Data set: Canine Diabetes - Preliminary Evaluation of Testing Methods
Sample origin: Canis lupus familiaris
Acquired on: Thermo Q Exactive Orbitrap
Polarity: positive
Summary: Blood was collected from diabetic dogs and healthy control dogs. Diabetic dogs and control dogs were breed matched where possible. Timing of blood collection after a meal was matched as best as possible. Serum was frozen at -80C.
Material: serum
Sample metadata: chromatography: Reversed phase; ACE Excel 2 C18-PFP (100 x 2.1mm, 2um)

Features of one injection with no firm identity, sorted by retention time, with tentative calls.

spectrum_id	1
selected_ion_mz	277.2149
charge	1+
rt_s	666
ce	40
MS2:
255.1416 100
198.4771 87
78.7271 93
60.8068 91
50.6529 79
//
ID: Tentative composition C18H29O2+. May be an in-source fragment. Much of the strong signal is not assigned to this ion.

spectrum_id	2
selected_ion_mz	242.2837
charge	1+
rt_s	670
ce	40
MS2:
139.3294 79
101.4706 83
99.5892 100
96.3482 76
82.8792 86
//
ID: Composition C16H36N+; not identified further. This scan alone may not settle the call. Much of the strong signal is not assigned to this ion.

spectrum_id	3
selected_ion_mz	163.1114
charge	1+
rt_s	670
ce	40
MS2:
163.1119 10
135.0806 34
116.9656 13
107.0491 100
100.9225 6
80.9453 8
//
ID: Ion C11H15O+, likely [M+H]+ of C11H14O; structure open. Confidence 0.72.
Peak assignments: 163.1119 = precursor; 135.0806 = C9H11O+ (loss of C2H4); 107.0491 = C7H7O+ (loss of C4H8)

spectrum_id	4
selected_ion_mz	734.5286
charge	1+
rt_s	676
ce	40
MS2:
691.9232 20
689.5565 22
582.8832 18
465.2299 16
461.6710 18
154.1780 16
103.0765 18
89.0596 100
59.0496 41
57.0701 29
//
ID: Unknown.

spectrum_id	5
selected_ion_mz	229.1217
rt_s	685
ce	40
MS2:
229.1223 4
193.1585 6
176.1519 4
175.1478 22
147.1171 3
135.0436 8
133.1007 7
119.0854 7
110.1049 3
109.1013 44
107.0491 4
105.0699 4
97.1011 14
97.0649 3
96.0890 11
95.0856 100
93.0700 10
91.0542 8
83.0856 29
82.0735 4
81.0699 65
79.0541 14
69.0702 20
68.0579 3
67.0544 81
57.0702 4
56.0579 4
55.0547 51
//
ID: [M+H]+ of C15H16O2, probably Bisphenol A, CC(C)(c1ccc(O)cc1)c1ccc(O)cc1. Confidence 0.80. The spectrum may be mixed.
Peak assignments: 229.1223 = precursor; 135.0436 = C8H7O2+ (loss of C7H10); 133.1007 = C10H13+ (loss of C5H4O2); 119.0854 = C9H11+; 109.1013 = C8H13+; 105.0699 = C8H9+; 97.1011 = C7H13+; 95.0856 = C7H11+; 93.0700 = C7H9+; 91.0542 = C7H7+; 83.0856 = C6H11+; 81.0699 = C6H9+; 79.0541 = C6H7+; 69.0702 = C5H9+; 67.0544 = C5H7+; 57.0702 = C4H9+; 55.0547 = C4H7+
Structure candidates for C15H16O2 [M+H]+, most likely first: Bisphenol A, CC(C)(c1ccc(O)cc1)c1ccc(O)cc1, p=0.80; something else, p=0.20

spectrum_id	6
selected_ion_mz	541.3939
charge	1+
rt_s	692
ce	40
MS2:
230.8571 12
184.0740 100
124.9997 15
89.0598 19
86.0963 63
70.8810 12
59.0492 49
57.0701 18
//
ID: Unassigned.

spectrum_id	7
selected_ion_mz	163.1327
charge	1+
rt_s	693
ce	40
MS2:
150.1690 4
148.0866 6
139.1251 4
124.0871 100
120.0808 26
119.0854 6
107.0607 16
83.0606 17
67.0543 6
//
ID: Unknown. The spectrum may be mixed.

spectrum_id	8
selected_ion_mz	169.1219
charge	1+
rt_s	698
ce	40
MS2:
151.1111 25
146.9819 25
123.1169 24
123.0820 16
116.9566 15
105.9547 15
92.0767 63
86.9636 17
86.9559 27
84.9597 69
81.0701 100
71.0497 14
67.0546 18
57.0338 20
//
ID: Composition C10H17O2+; not identified further. Much of the strong signal is not assigned to this ion.

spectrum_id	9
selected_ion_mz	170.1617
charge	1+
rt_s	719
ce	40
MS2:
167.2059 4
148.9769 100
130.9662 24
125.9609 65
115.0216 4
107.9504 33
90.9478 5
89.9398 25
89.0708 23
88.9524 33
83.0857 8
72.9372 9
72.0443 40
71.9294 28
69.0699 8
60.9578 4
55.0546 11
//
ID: Tentative composition C11H21O+. What was isolated is the M+1 isotope of that ion.

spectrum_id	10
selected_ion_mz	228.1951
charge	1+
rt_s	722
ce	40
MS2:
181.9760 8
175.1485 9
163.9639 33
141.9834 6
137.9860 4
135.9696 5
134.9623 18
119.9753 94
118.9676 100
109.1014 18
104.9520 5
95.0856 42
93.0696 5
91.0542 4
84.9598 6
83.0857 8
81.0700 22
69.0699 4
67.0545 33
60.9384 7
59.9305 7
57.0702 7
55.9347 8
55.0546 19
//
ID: Tentative composition C13H26NO2+. The call may need more than this one scan. Much of the strong signal is not assigned to this ion.

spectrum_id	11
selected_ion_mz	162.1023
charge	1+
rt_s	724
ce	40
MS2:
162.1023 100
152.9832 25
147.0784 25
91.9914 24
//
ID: Tentative composition C9H12N3+.

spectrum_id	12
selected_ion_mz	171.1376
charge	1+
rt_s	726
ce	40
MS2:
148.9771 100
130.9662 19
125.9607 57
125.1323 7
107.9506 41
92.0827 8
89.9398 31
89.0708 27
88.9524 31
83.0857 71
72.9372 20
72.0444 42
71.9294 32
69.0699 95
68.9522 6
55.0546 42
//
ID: Ion C10H19O2+, likely [M+H]+ of C10H18O2; structure open. Much of the strong signal is not assigned to this ion.

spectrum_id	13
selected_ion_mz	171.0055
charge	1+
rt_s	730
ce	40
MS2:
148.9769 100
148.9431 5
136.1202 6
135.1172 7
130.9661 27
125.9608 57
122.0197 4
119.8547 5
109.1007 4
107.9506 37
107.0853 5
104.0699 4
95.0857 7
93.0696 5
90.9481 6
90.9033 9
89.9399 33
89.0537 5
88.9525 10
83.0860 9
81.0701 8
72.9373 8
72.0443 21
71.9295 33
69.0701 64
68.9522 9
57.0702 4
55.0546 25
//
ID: Reads as inorganic or metal-containing ion. Confidence 0.80. The spectrum may be mixed.

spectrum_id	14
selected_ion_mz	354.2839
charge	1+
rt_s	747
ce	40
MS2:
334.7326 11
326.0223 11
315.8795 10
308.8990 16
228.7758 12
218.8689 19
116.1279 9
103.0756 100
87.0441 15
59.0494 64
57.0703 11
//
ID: Ion C17H40NO6+, likely [M+NH4]+ of C17H36O6; structure open. Class: Organooxygen compounds. Confidence 0.90.
Peak assignments: 103.0756 = C5H11O2+; 87.0441 = C4H7O2+; 59.0494 = C3H7O+; 57.0703 = C4H9+
Structure candidates for C17H36O6 [M+NH4]+, most likely first: CCCCOCCOCCOCOCCOCCOCCCC, p=0.42; something else, p=0.58

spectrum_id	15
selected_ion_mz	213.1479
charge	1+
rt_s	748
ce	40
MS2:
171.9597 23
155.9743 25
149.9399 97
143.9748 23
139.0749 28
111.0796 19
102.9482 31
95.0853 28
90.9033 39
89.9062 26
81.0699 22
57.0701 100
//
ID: Ion C12H21O3+, likely [M+H]+ of C12H20O3; structure open. Much of the strong signal is not assigned to this ion.
